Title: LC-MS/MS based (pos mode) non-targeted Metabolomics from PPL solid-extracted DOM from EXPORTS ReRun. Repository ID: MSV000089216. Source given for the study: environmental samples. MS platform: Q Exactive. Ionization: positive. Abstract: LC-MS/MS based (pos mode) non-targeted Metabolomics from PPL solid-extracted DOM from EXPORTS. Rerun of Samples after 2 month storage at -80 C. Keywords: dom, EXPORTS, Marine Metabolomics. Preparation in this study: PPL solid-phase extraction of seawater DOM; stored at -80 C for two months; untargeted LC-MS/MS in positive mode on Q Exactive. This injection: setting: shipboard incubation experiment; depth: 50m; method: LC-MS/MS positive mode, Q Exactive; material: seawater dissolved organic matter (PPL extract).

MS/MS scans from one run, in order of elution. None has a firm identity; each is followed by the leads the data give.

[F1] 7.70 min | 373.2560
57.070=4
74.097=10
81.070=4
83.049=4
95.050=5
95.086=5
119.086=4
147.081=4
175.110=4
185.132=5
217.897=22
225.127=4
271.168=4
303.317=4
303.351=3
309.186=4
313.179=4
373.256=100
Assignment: Low-mass fragments fit 119.086 C9H11+, 95.086 C7H11+, 95.050 C6H7O+, 83.049 C5H7O+, 81.070 C6H9+, 74.097 C4H12N+, 57.070 C4H9+.

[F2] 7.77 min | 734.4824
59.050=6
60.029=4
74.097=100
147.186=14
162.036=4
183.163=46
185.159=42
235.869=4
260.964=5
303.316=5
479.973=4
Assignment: Low-mass fragments fit 74.097 C4H12N+, 59.050 C3H7O+.

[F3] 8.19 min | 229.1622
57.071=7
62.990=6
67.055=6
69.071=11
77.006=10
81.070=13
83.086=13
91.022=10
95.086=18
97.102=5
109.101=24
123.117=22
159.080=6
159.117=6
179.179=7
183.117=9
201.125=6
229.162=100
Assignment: Tentative composition C13H25OS+.
Assigned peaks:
229.162 C13H25OS+ (precursor)
179.179 C13H23+ (loss of H2OS)
123.117 C9H15+
109.101 C8H13+
97.102 C7H13+
95.086 C7H11+
91.022 C3H7OS+
83.086 C6H11+
81.070 C6H9+
77.006 C2H5OS+
69.071 C5H9+
67.055 C5H7+
62.990 CH3OS+
57.071 C4H9+

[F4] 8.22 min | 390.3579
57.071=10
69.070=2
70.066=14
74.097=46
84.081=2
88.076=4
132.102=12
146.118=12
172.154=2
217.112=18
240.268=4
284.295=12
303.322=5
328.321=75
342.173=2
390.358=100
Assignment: Likely CCCCCCCCCCCCCCN(CCOCCO)CCOCCO or a close isomer (C22H47NO4, [M+H]+).
Assigned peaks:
390.358 C22H48NO4+ (precursor)
328.321 C20H42NO2+ (loss of C2H6O2)
284.295 C18H38NO+
240.268 C16H34N+
146.118 C7H16NO2+
132.102 C6H14NO2+
88.076 C4H10NO+
74.097 C4H12N+
70.066 C4H8N+
57.071 C4H9+
Ranked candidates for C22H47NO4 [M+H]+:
CCCCCCCCCCCCCCN(CCOCCO)CCOCCO: 0.71
something else: 0.29

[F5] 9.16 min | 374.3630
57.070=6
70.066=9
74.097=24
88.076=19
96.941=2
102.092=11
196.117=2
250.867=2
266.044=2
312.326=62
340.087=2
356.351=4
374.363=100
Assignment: The ion is C22H48NO3+.
Assigned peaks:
374.363 C22H48NO3+ (precursor)
102.092 C5H12NO+
88.076 C4H10NO+
74.097 C4H12N+
70.066 C4H8N+
57.070 C4H9+

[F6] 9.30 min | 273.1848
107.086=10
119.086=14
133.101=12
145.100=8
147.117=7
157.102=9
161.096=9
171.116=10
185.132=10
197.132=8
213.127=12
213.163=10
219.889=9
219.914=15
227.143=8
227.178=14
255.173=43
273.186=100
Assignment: Tentative composition C18H25O2+.
Assigned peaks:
273.186 C18H25O2+ (precursor)
227.143 C16H19O+ (loss of C2H6O)
197.132 C15H17+ (loss of C3H8O2)
185.132 C14H17+ (loss of C4H8O2)
161.096 C11H13O+
157.102 C12H13+
147.117 C11H15+
133.101 C10H13+
119.086 C9H11+
107.086 C8H11+

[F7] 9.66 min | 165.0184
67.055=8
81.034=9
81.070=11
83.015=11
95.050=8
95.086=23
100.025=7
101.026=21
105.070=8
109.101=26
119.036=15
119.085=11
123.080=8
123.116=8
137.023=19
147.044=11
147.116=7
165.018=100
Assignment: Neutral losses: CO to 137.023. Low-mass fragments fit 137.023 C7H5O3+.

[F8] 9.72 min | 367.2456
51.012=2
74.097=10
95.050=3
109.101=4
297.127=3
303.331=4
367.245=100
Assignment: Tentative composition C19H36NaO5+. This ion alone may not settle the call.
